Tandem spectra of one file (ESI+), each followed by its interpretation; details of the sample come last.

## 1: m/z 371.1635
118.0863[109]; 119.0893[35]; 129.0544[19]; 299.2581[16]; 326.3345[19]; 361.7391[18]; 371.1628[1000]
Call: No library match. Tentative formulas, best first: C17H27N2O5S+ (62% of fragment height). Fragments with one fitting formula: 129.0544 C6H9O3+, 118.0863 C5H12NO2+. Elutes at 12.6 min.

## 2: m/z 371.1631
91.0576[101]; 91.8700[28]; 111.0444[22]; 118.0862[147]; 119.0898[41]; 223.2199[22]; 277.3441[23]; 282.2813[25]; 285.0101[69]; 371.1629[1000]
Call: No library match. Formula: undetermined. Fragments with one fitting formula: 118.0862 C5H12NO2+, 111.0444 C6H7O2+. Elutes at 12.7 min.

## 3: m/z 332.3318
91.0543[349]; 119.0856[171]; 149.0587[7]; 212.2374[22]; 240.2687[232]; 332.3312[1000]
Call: [M]+ of C23H42N; a weak lead is Benzyl-dimethyl-tetradecylammonium, CCCCCCCCCCCCCC[N+](C)(C)Cc1ccccc1 or something close to it. Likely class: Benzene and substituted derivatives. Confidence 0.54. Elutes at 12.4 min.
Fragment ions: 91.0543: C7H7+ | 119.0856: C9H11+ | 212.2374: C14H30N+ | 240.2687: C16H34N+ (C7H8 lost) | 332.3312: precursor
Candidates for C23H42N [M]+, with the chance of each: Benzyl-dimethyl-tetradecylammonium, CCCCCCCCCCCCCC[N+](C)(C)Cc1ccccc1 0.54 | not listed 0.46

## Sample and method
Source given for the study: environmental samples
MS platform: Q Exactive
Preparation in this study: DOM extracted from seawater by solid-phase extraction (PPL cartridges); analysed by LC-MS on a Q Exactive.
Sample: material: coral reef seawater dissolved organic matter; extract: solid-phase extraction (PPL); method: Q Exactive LC-MS; setting: coral reef
Data set: DOM - Curacao Coral Reef
